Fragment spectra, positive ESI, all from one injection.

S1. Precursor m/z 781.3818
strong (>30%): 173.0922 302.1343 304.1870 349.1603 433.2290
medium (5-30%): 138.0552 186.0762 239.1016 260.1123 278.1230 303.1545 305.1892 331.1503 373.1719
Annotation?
Fragments with one fitting formula: 173.0922 C7H13N2O3+, 138.0552 C7H8NO2+. Retention 1063 s.

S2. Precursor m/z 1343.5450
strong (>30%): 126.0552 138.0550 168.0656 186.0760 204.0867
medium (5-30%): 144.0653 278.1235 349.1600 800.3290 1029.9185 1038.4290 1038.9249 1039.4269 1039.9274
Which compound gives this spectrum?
Fragments with one fitting formula: 168.0656 C8H10NO3+, 144.0653 C6H10NO3+, 138.0550 C7H8NO2+, 126.0552 C6H8NO2+. Retention 1063 s.

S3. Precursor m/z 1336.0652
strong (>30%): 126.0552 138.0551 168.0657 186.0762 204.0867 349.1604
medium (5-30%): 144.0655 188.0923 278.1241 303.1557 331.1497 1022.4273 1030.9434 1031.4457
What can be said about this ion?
Fragments with one fitting formula: 168.0657 C8H10NO3+, 144.0655 C6H10NO3+, 138.0551 C7H8NO2+, 126.0552 C6H8NO2+. Retention 1066 s.

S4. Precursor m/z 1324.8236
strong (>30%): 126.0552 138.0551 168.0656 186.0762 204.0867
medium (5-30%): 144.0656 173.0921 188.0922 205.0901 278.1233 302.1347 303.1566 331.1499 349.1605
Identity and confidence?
Fragments with one fitting formula: 173.0921 C7H13N2O3+, 168.0656 C8H10NO3+, 144.0656 C6H10NO3+, 138.0551 C7H8NO2+, 126.0552 C6H8NO2+. Retention 1066 s.

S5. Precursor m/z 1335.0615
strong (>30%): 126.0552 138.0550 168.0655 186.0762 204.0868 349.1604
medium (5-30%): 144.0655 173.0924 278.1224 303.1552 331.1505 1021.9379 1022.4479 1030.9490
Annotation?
Fragments with one fitting formula: 173.0924 C7H13N2O3+, 168.0655 C8H10NO3+, 144.0655 C6H10NO3+, 138.0550 C7H8NO2+, 126.0552 C6H8NO2+. Retention 1068 s.

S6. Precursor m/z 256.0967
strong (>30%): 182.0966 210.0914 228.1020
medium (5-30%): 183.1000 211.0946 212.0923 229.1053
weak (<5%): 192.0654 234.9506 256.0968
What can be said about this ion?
Tentative composition C15H14NO3+. Retention 1072 s.
Peaks:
- m/z 182.0966 C13H12N+ (loss of C2H2O3)
- m/z 192.0654 C10H10NO3+ (loss of C5H4)
- m/z 210.0914 C14H12NO+ (loss of CH2O2)
- m/z 228.1020 C14H14NO2+ (loss of CO)
- m/z 256.0968 precursor

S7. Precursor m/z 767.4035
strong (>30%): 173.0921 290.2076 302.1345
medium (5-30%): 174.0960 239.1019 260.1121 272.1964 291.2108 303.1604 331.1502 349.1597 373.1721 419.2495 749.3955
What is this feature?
Fragments with one fitting formula: 173.0921 C7H13N2O3+. Retention 1073 s.

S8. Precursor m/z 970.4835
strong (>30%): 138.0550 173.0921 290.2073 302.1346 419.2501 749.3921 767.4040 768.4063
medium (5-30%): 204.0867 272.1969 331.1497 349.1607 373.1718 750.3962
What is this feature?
Fragments with one fitting formula: 173.0921 C7H13N2O3+, 138.0550 C7H8NO2+. Retention 1073 s.

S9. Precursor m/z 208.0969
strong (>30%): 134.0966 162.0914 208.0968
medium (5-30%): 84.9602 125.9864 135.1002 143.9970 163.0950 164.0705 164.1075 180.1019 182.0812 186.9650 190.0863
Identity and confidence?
Ion C11H14NO3+, likely [M+H]+ of C11H13NO3; structure open. Retention 1082 s.
Peaks:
- m/z 134.0966 C9H12N+ (loss of C2H2O3)
- m/z 162.0914 C10H12NO+ (loss of CH2O2)
- m/z 164.0705 C9H10NO2+ (loss of C2H4O)
- m/z 164.1075 C10H14NO+ (loss of CO2)
- m/z 180.1019 C10H14NO2+ (loss of CO)
- m/z 182.0812 C9H12NO3+ (loss of C2H2)
- m/z 190.0863 C11H12NO2+ (loss of H2O)
- m/z 208.0968 precursor

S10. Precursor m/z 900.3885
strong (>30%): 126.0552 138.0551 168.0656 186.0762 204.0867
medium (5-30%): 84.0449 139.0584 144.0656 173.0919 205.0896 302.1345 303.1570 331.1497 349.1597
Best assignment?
Fragments with one fitting formula: 173.0919 C7H13N2O3+, 168.0656 C8H10NO3+, 144.0656 C6H10NO3+, 138.0551 C7H8NO2+, 126.0552 C6H8NO2+, 84.0449 C4H6NO+. Retention 1083 s.

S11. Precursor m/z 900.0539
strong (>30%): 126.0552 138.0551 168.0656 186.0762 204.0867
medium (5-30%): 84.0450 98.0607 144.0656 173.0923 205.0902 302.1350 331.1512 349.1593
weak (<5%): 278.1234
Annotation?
Fragments with one fitting formula: 173.0923 C7H13N2O3+, 168.0656 C8H10NO3+, 144.0656 C6H10NO3+, 138.0551 C7H8NO2+, 126.0552 C6H8NO2+, 98.0607 C5H8NO+, 84.0450 C4H6NO+. Retention 1083 s.

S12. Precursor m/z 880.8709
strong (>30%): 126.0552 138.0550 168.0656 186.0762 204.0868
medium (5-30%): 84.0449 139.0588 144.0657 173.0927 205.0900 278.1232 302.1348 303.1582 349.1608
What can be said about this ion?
Fragments with one fitting formula: 173.0927 C7H13N2O3+, 168.0656 C8H10NO3+, 144.0657 C6H10NO3+, 138.0550 C7H8NO2+, 126.0552 C6H8NO2+, 84.0449 C4H6NO+. Retention 1084 s.

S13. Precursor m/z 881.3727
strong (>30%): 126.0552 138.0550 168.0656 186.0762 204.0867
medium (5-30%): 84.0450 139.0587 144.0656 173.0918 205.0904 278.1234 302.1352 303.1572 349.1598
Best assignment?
Fragments with one fitting formula: 173.0918 C7H13N2O3+, 168.0656 C8H10NO3+, 144.0656 C6H10NO3+, 138.0550 C7H8NO2+, 126.0552 C6H8NO2+, 84.0450 C4H6NO+. Retention 1085 s.

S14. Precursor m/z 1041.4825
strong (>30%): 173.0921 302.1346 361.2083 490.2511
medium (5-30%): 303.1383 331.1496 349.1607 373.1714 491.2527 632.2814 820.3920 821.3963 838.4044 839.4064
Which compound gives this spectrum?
Fragments with one fitting formula: 173.0921 C7H13N2O3+. Retention 1091 s.

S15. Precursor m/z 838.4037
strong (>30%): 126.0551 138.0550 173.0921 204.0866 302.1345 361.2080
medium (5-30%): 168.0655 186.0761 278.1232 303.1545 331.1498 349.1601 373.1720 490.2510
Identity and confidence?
Fragments with one fitting formula: 173.0921 C7H13N2O3+, 168.0655 C8H10NO3+, 138.0550 C7H8NO2+, 126.0551 C6H8NO2+. Retention 1091 s.

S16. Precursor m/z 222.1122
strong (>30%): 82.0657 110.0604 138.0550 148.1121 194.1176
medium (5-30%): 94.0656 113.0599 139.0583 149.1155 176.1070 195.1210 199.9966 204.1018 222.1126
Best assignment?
Ion C12H16NO3+, likely [M+H]+ of C12H15NO3; structure open. Retention 1093 s.
Peaks:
- m/z 82.0657 C5H8N+ (loss of C7H8O3)
- m/z 94.0656 C6H8N+ (loss of C6H8O3)
- m/z 110.0604 C6H8NO+ (loss of C6H8O2)
- m/z 113.0599 C6H9O2+ (loss of C6H7NO)
- m/z 138.0550 C7H8NO2+ (loss of C5H8O)
- m/z 148.1121 C10H14N+ (loss of C2H2O3)
- m/z 176.1070 C11H14NO+ (loss of CH2O2)
- m/z 194.1176 C11H16NO2+ (loss of CO)
- m/z 204.1018 C12H14NO2+ (loss of H2O)
- m/z 222.1126 precursor

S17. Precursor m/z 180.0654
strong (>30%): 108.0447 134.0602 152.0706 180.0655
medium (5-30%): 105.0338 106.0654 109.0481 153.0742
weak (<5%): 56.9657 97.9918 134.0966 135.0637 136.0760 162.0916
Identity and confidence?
Ion C9H10NO3+, likely [M+H]+ of C9H9NO3; structure open. Retention 1094 s.
Peaks:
- m/z 105.0338 C7H5O+ (loss of C2H5NO2)
- m/z 106.0654 C7H8N+ (loss of C2H2O3)
- m/z 108.0447 C6H6NO+ (loss of C3H4O2)
- m/z 134.0602 C8H8NO+ (loss of CH2O2)
- m/z 152.0706 C8H10NO2+ (loss of CO)
- m/z 180.0655 precursor

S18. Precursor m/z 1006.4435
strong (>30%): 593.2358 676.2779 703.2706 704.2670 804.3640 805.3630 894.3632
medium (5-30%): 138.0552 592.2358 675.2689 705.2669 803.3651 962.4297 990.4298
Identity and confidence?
Fragments with one fitting formula: 138.0552 C7H8NO2+. Retention 1110 s.

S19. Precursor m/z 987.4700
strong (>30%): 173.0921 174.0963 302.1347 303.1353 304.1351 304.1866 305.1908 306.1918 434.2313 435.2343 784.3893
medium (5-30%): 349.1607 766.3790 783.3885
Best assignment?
Fragments with one fitting formula: 173.0921 C7H13N2O3+. Retention 1111 s.

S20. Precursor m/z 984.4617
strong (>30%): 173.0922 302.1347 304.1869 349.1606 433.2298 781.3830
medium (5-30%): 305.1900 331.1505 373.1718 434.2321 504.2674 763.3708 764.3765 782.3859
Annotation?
Fragments with one fitting formula: 173.0922 C7H13N2O3+. Retention 1112 s.

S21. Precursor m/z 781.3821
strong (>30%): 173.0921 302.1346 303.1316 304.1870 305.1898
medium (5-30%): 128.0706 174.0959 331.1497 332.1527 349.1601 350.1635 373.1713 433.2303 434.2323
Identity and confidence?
Fragments with one fitting formula: 173.0921 C7H13N2O3+, 128.0706 C6H10NO2+. Retention 1113 s.

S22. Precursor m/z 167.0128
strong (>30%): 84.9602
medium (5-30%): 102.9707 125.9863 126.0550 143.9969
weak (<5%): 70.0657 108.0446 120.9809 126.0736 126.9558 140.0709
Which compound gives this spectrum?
Probably not a sample metabolite as such: calcium adduct ion, CaC5H7N2O2+. Retention 1116 s.

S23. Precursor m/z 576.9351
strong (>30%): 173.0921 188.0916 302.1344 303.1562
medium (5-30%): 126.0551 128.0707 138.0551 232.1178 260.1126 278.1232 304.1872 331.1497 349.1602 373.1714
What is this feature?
Fragments with one fitting formula: 173.0921 C7H13N2O3+, 138.0551 C7H8NO2+, 128.0707 C6H10NO2+, 126.0551 C6H8NO2+. Retention 1129 s.

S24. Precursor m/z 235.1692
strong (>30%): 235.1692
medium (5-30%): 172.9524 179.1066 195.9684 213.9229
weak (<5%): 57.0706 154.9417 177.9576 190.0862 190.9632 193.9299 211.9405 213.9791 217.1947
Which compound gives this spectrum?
No annotation. Retention 1139 s.

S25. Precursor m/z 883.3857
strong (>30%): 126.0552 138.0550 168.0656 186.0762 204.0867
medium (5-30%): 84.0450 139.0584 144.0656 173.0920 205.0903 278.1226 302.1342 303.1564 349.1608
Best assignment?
Fragments with one fitting formula: 173.0920 C7H13N2O3+, 168.0656 C8H10NO3+, 144.0656 C6H10NO3+, 138.0550 C7H8NO2+, 126.0552 C6H8NO2+, 84.0450 C4H6NO+. Retention 1140 s.

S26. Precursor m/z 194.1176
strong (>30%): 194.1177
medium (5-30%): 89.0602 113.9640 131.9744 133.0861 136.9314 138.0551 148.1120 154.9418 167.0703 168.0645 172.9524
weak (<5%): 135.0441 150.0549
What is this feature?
Tentative composition C11H16NO2+. Retention 1140 s.

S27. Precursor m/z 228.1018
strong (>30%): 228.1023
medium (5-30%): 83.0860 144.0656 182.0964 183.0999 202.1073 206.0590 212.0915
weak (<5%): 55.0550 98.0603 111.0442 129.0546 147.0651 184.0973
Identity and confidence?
Ion C14H14NO2+, likely [M+H]+ of C14H13NO2; structure open. Retention 1140 s.

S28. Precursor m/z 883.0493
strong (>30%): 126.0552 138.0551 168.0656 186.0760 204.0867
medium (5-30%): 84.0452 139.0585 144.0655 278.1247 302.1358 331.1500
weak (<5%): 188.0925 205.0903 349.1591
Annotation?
Fragments with one fitting formula: 168.0656 C8H10NO3+, 144.0655 C6H10NO3+, 138.0551 C7H8NO2+, 126.0552 C6H8NO2+, 84.0452 C4H6NO+. Retention 1141 s.

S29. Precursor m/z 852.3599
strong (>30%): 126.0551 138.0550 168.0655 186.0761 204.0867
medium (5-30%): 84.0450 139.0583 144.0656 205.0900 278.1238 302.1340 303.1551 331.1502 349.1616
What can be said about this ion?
Fragments with one fitting formula: 168.0655 C8H10NO3+, 144.0656 C6H10NO3+, 138.0550 C7H8NO2+, 126.0551 C6H8NO2+, 84.0450 C4H6NO+. Retention 1143 s.

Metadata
Organism: Clostridium difficile
Mass spectrometer: UHPLC dionex 3000- qExactive Focus
Sample metadata: material: peptidoglycan muropeptides from vegetative cells; medium: sporulation medium; genotype: csfV ΔpgdA ΔpgdB triple mutant; strain: 630Δerm; time: 6 h exponential growth
Data set: 2020 LCMS CdifficilePGs deacetylation
